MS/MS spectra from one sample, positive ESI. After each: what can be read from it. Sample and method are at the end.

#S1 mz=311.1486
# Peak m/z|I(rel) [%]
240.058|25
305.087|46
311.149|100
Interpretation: The ion is C16H23O6+. A better scan would help confirm this.

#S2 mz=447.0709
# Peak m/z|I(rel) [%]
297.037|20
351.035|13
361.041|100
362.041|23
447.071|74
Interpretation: Best ion formula, uncertain: C24H15O9+. A better scan would help confirm this.

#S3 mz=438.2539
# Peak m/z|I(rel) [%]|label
92.029|11|
174.091|15|C11H12NO+
251.153|14|C17H19N2+
438.254|100|C29H32N3O+ precursor
Interpretation: Best ion formula, uncertain: C29H32N3O+.
Chance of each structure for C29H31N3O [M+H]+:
CCOc1ccc2[nH]cc(CCCc3nc(C)cc(Cc4ccc5c(c4)CC(C)=C5)n3)c2c1 26%
COc1ccc2[nH]c(C)c(CCCc3nc(C)cc(CCc4ccc5c(c4)C=CC5)n3)c2c1 6%
other 68%

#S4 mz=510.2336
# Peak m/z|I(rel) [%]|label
240.058|11|
285.133|100|C14H21O6+
286.136|15|
302.160|87|C14H24NO6+
303.163|14|
305.087|21|C12H17O9+
307.115|49|
314.233|13|C17H32NO4+
344.094|24|
363.147|47|C22H21NO4+•
442.120|12|
475.196|22|C25H31O9+ loss of H2O + NH3
479.108|13|
510.234|58|C25H36NO10+ precursor
Interpretation: The ion is C25H36NO10+. A better scan would help confirm this.

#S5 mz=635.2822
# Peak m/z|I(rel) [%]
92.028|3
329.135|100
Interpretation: Best ion formula, uncertain: C31H46NaO12+. What was isolated is the M+2 isotope of that ion.

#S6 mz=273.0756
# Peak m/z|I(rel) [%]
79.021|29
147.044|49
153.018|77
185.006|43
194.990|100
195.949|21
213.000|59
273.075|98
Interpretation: The ion is C15H13O5+. Much of the strong signal is not assigned to this ion.

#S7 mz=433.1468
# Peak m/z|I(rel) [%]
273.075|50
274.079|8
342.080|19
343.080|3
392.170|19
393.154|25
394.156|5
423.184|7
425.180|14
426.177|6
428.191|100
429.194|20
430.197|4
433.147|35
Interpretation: The ion is C20H26NaO9+. Another ion of the same compound would help confirm this. Much of the strong signal is not assigned to this ion.

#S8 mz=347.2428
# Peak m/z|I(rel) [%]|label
92.031|51|
139.112|50|C9H15O+
293.211|100|C18H29O3+ loss of 3 H2O
Interpretation: Ion C18H35O6+, likely [M+H]+ of C18H34O6; structure open.
Chance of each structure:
Phloionic acid, O=C(O)CCCCCCCC(O)C(O)CCCCCCCC(=O)O as [M+H]+ 49%
9,10,12,13,18-pentahydroxyoctadecanoic acid, O=C(O)CCCCCCCC(O)C(O)CC(O)C(O)CCCCCO as [M+H-H2O]+ 3%
other 48%

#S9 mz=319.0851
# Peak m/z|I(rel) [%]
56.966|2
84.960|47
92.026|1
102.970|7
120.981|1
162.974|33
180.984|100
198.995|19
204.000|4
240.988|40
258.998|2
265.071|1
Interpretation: Probably not a sample metabolite as such: calcium adduct ion, CaC7H23N2O7S+.

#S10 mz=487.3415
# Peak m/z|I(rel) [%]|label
121.101|40|C9H13+
469.331|100|C30H45O4+ loss of H2O
Interpretation: The ion is C30H47O5+. A better scan would help confirm this.
Chance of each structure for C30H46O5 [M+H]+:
Quillaic acid, CC1(C)CCC2(C(=O)O)C(O)CC3(C)C(=CCC4C5(C)CCC(O)C(C)(C=O)C5CCC43C)C2C1 27%
other 73%

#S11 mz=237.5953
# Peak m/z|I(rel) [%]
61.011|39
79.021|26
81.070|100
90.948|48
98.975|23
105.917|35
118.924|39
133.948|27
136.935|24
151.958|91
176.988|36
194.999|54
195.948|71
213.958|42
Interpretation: Likely inorganic or metal-containing ion.

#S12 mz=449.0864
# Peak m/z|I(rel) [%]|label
92.030|2|
123.044|5|C7H7O2+
147.044|1|
269.044|2|
270.051|2|
285.038|2|
297.039|92|C16H9O6+
298.047|15|C16H10O6+•
309.038|1|
311.054|2|
327.049|9|C17H11O7+
449.086|100|C24H17O9+ precursor
Interpretation: [M+H]+ of C24H16O9, probably Mururin A, O=c1cc2oc3cc4c(c5oc(O)cc(c2cc1O)c35)CC(O)C(c1ccc(O)c(O)c1)O4. Likely class: Flavonoids.
Chance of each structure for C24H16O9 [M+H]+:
Mururin A, O=c1cc2oc3cc4c(c5oc(O)cc(c2cc1O)c35)CC(O)C(c1ccc(O)c(O)c1)O4 78%
other 22%

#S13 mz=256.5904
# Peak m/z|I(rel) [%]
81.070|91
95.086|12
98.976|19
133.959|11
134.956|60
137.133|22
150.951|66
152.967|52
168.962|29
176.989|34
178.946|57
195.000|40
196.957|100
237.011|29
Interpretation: Likely inorganic or metal-containing ion.

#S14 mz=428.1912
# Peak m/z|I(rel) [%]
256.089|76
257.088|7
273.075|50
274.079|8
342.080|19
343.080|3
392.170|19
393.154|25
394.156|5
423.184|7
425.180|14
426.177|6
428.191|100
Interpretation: Best ion formula, uncertain: C20H30NO9+. A better scan would help confirm this.

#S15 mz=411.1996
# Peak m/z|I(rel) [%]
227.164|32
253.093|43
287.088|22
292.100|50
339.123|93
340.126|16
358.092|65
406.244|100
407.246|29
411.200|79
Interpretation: Best ion formula, uncertain: C19H32NaO8+. Another ion of the same compound would help confirm this. Much of the strong signal is not assigned to this ion.

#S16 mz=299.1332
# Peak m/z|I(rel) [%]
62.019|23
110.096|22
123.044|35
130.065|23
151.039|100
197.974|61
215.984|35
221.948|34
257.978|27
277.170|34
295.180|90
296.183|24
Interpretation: Fragments with one fitting formula: 130.065 C9H8N+, 110.096 C7H12N+. Often a marker: 130.065 (indole methylene); isomers are possible.

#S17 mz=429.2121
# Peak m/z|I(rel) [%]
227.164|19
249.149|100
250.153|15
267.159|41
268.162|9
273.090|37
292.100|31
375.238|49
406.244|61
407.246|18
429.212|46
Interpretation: Precursor loses C6H10O5 to 267.159, C6H12O6 to 249.149.

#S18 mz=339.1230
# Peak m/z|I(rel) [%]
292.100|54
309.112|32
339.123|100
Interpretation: The ion is C20H19O5+. A better scan would help confirm this.

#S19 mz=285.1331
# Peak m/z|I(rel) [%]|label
240.058|11|
253.107|12|C13H17O5+ loss of CH4O
285.133|100|C14H21O6+ precursor
Interpretation: Ion C14H21O6+, likely [M+H]+ of C14H20O6; structure open. A better scan would help confirm this.

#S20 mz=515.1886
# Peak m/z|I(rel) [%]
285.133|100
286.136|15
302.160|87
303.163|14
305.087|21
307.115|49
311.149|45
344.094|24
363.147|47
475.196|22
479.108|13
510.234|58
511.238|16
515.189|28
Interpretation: The ion is C25H32NaO10+. Another ion of the same compound would help confirm this.

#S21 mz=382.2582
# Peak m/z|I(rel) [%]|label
205.159|47|C14H21O+
208.169|15|C13H22NO+
382.258|100|C21H36NO5+ precursor
Interpretation: Best ion formula, uncertain: C21H36NO5+. A better scan would help confirm this.
Chance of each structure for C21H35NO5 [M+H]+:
2,3-dihydroxypropyl 4-(11-hydroxyundecylamino)benzoate, O=C(OCC(O)CO)c1ccc(NCCCCCCCCCCCO)cc1 25%
other 75%

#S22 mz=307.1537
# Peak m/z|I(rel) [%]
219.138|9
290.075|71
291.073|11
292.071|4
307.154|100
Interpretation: The ion is C17H23O5+. A better scan would help confirm this.

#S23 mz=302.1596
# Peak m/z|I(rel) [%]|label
240.058|11|
253.107|12|C13H17O5+ loss of CH7NO
285.133|100|C14H21O6+ loss of NH3
286.136|15|
287.138|3|
302.160|87|C14H24NO6+ precursor
Interpretation: Best ion formula, uncertain: C14H24NO6+.

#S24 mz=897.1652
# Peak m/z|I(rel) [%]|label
332.040|2|
337.191|2|
361.041|5|C13H13O12+
447.071|3|
448.077|2|
449.086|100|C24H17O9+
450.090|28|
451.092|5|
452.095|1|
512.095|2|
527.580|1|
531.170|1|
546.073|2|
897.165|6|C48H33O18+ precursor
Interpretation: Tentatively Mururin A, O=c1cc2oc3cc4c(c5oc(O)cc(c2cc1O)c35)CC(O)C(c1ccc(O)c(O)c1)O4 (C24H16O9, [2M+H]+). Likely class: Flavonoids. Another ion of the same compound would help confirm this.

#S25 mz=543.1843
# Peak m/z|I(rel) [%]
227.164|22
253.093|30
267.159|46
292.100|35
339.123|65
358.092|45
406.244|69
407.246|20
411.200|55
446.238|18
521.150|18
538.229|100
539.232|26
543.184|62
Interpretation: The ion is C26H32NaO11+. Another ion of the same compound would help confirm this.

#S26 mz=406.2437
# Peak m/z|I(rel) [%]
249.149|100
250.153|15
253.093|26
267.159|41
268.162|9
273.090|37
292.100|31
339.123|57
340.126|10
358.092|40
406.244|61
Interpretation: The ion is C19H36NO8+. A better scan would help confirm this. Much of the strong signal is not assigned to this ion.

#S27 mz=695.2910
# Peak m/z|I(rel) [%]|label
97.029|83|C5H5O2+
167.034|62|C8H7O4+
177.055|100|C10H9O3+
245.080|18|C14H13O4+
291.088|41|
Interpretation: Best ion formula, uncertain: C34H47O15+.

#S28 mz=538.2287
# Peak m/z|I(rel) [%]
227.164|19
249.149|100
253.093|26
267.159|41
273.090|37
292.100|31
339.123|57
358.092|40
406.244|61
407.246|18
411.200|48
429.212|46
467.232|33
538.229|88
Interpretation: The ion is C26H36NO11+. A better scan would help confirm this.

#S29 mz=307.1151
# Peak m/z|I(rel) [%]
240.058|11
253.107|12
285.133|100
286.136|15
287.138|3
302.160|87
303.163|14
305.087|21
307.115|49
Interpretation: Best ion formula, uncertain: C14H20NaO6+. Much of the strong signal is not assigned to this ion.
